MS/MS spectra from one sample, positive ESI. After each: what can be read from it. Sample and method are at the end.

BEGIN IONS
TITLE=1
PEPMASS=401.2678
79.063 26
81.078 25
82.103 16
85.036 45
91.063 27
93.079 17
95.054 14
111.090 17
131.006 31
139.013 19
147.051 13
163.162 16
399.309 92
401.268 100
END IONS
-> Unassigned. Retention 3.6 min.

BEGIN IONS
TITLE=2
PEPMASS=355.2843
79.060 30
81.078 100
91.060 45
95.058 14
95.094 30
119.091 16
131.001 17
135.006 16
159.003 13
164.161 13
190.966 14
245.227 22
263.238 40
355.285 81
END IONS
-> Ion formula probably C21H39O4+. Some main peaks are unassigned, so the spectrum may be mixed. Retention 3.6 min.

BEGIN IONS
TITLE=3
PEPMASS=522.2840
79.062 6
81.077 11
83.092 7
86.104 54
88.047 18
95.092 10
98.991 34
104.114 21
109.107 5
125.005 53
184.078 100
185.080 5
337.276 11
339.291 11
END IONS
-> Tentatively the lipid LPS 18:2 (C24H44NO9P, [M+H]+). Some main peaks are unassigned, so the spectrum may be mixed. Retention 3.7 min.

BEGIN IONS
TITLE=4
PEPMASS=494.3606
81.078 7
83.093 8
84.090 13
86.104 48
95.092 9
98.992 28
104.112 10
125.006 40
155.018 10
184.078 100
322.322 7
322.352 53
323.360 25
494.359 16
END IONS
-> Ion formula probably C25H53NO6P+. Some main peaks are unassigned, so the spectrum may be mixed. Retention 3.7 min.

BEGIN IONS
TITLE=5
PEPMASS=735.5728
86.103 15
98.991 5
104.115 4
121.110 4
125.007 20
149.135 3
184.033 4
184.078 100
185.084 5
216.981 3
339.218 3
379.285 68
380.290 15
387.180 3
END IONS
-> Ion formula probably C42H80NaO8+. Some main peaks are unassigned, so the spectrum may be mixed. Retention 3.8 min.

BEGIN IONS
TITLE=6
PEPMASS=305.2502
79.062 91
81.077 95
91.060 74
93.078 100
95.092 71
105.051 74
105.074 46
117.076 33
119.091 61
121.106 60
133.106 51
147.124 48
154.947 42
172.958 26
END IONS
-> Not annotated. Retention 3.9 min.

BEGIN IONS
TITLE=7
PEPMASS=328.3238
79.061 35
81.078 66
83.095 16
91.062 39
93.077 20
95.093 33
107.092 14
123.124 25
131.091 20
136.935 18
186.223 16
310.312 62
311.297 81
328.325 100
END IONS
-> Ion formula probably C20H42NO2+. A better scan would help confirm this. Retention 3.9 min.

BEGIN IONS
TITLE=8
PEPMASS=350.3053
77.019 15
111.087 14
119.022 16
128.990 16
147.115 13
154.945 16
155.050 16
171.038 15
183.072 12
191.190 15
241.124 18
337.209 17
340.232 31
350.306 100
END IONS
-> Ion formula probably C22H40NO2+. Some main peaks are unassigned, so the spectrum may be mixed. Retention 3.9 min.

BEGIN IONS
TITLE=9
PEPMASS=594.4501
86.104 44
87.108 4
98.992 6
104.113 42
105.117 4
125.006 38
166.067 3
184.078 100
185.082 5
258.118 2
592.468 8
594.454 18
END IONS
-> Ion formula probably C31H65NO7P+. A better scan would help confirm this. Some main peaks are unassigned, so the spectrum may be mixed. Retention 4.2 min.

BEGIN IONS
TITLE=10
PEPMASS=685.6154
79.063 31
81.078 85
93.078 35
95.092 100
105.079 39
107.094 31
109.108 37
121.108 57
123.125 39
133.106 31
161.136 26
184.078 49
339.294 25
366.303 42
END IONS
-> No annotation. Retention 4.2 min.

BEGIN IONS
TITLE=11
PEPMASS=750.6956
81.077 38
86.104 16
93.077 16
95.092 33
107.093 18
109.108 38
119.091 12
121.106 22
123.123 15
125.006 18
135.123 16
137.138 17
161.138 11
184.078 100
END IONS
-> Ion formula probably C47H92NO5+. Some main peaks are unassigned, so the spectrum may be mixed. Retention 4.3 min.

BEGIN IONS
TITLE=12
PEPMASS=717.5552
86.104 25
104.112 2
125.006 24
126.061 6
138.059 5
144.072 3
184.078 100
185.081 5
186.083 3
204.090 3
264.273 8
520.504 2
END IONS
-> Ion formula probably C39H78N2O7P+. Retention 4.4 min.
Peak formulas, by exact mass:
  184.078 C12H10NO+

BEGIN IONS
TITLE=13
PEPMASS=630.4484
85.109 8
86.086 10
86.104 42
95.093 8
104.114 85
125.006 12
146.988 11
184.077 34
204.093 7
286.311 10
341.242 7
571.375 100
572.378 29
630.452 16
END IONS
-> Ion formula probably C32H66NNaO7P+. Another ion of the same compound would help confirm this. Retention 4.5 min.

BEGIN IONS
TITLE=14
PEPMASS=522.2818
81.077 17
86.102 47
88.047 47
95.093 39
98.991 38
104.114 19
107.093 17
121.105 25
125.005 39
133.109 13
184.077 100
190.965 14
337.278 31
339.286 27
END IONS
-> Ion formula probably C24H45NO9P+. Some main peaks are unassigned, so the spectrum may be mixed. Retention 4.6 min.

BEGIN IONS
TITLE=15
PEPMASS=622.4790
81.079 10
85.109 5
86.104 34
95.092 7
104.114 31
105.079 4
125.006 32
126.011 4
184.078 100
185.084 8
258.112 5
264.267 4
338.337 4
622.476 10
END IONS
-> Likely formula C33H68NO7P ([M+H]+, ion C33H69NO7P+). Retention 4.8 min.

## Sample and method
Source: Mus musculus
Mass spectrometer: impact
Sample: treatment: Leishmania major infection; material: ear tissue, lesion site or matched center; extract: organic (dichloromethane:methanol 3:1); time: 8 weeks post-infection
Title: Leishmania major ear infection Apr 2017
Keywords: cutaneous leishmaniasis, ear
